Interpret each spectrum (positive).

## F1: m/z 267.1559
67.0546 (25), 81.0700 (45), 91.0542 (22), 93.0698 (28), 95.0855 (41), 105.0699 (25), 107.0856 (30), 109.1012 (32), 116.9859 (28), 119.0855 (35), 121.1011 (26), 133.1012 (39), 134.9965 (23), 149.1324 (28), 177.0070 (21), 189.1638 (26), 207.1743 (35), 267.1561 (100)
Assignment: Fragments with one fitting formula: 109.1012 C8H13+, 95.0855 C7H11+, 81.0700 C6H9+, 67.0546 C5H7+. RT = 5.7 min

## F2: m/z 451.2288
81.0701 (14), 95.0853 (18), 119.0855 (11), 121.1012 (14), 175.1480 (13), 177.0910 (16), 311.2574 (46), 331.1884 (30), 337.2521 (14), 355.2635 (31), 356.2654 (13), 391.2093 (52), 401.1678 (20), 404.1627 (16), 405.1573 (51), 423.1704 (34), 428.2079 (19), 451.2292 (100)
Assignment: C22H36NaO8+; most likely C22H36O8 as [M+Na]+. No structure assigned. A better scan would help confirm this. Confidence 0.88. RT = 5.8 min.
Peaks: 81.0701: C6H9+; 95.0853: C7H11+; 119.0855: C9H11+; 175.1480: C13H19+; 177.0910: C11H13O2+; 311.2574: C19H35O3+; 331.1884: C18H28NaO4+; 391.2093: C20H32NaO6+; 451.2292: precursor

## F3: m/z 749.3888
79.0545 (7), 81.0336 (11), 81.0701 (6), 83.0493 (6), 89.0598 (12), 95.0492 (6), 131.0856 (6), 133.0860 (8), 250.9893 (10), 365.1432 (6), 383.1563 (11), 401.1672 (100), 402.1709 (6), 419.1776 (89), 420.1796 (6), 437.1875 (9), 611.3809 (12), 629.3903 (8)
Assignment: Fragments with one fitting formula: 131.0856 C10H11+, 95.0492 C6H7O+, 89.0598 C4H9O2+, 83.0493 C5H7O+, 81.0701 C6H9+, 81.0336 C5H5O+, 79.0545 C6H7+. Tentative formulas, best first: C35H61N2O13S+ (score 0.19, explains 100%). RT = 5.7 min

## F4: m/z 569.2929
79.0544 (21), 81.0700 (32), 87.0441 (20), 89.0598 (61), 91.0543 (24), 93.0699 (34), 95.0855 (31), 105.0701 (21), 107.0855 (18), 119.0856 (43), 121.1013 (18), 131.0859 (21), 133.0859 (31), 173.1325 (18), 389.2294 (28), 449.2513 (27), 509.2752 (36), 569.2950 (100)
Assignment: Mass differences fit C6H12O6 to 389.2294. Fragments with one fitting formula: 173.1325 C13H17+, 131.0859 C10H11+, 119.0856 C9H11+, 107.0855 C8H11+, 105.0701 C8H9+, 95.0855 C7H11+, 93.0699 C7H9+, 91.0543 C7H7+, 89.0598 C4H9O2+, 87.0441 C4H7O2+, 81.0700 C6H9+, 79.0544 C6H7+. Possible markers: 91.0543 (benzyl or tropylium), 89.0598 (polyethylene glycol unit). Tentative formulas, best first: C27H46NaO11+ (score 0.26, explains 100%). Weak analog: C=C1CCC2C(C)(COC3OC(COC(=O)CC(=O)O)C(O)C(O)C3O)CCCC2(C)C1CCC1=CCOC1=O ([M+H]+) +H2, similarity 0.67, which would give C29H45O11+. RT = 5.7 min

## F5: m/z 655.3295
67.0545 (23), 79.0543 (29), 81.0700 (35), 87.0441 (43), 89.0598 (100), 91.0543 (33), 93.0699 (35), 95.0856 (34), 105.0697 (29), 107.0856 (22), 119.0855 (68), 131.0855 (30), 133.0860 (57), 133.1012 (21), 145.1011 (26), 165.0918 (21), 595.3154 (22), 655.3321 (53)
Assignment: Fragments with one fitting formula: 165.0918 C10H13O2+, 145.1011 C11H13+, 131.0855 C10H11+, 119.0855 C9H11+, 107.0856 C8H11+, 105.0697 C8H9+, 95.0856 C7H11+, 93.0699 C7H9+, 91.0543 C7H7+, 89.0598 C4H9O2+, 87.0441 C4H7O2+, 81.0700 C6H9+, 79.0543 C6H7+, 67.0545 C5H7+. Possible markers: 91.0543 (benzyl or tropylium), 89.0598 (polyethylene glycol unit). Tentative formulas, best first: C33H51O13+ (score 0.12, explains 96%); C31H52NaO13+ (score 0.08, explains 96%). RT = 5.7 min

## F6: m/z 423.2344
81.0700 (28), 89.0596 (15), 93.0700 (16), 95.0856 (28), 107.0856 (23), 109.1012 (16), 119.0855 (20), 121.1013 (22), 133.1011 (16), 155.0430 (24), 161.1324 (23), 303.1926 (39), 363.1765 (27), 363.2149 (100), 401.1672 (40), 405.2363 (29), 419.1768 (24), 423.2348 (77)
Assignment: C21H36NaO7+; most likely C21H36O7 as [M+Na]+. No structure assigned. Confidence 0.89. RT = 5.7 min.
Peaks: 81.0700: C6H9+; 89.0596: C4H9O2+; 93.0700: C7H9+; 95.0856: C7H11+; 107.0856: C8H11+; 109.1012: C8H13+; 119.0855: C9H11+; 161.1324: C12H17+; 303.1926: C17H28NaO3+; 363.1765: C18H28NaO6+; 363.2149: C19H32NaO5+; 423.2348: precursor

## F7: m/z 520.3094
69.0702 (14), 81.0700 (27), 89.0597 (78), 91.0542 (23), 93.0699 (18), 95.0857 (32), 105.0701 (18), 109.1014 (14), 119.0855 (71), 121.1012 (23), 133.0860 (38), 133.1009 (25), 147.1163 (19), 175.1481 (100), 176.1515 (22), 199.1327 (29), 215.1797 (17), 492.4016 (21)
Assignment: Tentative composition C23H47NNaO10+. Another ion of the same compound would help confirm this. Confidence 0.89. RT = 5.7 min.
Peaks: 69.0702: C5H9+; 81.0700: C6H9+; 89.0597: C4H9O2+; 91.0542: C7H7+; 93.0699: C7H9+; 95.0857: C7H11+; 105.0701: C8H9+; 109.1014: C8H13+; 119.0855: C9H11+; 147.1163: C11H15+; 175.1481: C13H19+; 199.1327: C11H19O3+; 215.1797: C16H23+

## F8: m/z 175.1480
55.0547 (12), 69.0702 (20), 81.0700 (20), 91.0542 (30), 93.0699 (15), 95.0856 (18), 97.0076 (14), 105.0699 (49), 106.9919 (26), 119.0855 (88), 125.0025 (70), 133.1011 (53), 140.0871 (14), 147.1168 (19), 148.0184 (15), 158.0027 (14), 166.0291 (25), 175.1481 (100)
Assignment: Mass differences fit C2H4 to 147.1168, C4H8 to 119.0855. Fragments with one fitting formula: 147.1168 C11H15+, 119.0855 C9H11+, 105.0699 C8H9+, 95.0856 C7H11+, 93.0699 C7H9+, 91.0542 C7H7+, 81.0700 C6H9+, 69.0702 C5H9+, 55.0547 C4H7+. Possible markers: 91.0542 (benzyl or tropylium). RT = 5.7 min

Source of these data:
Sample origin: Homo sapiens
Mass spectrometer: Q Exactive
Study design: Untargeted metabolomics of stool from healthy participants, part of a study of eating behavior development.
Sample metadata: method: C18 RP-UHPLC, Q Exactive, positive mode; clinical group: healthy; extract: ethanol-water (9:1); material: stool
Title: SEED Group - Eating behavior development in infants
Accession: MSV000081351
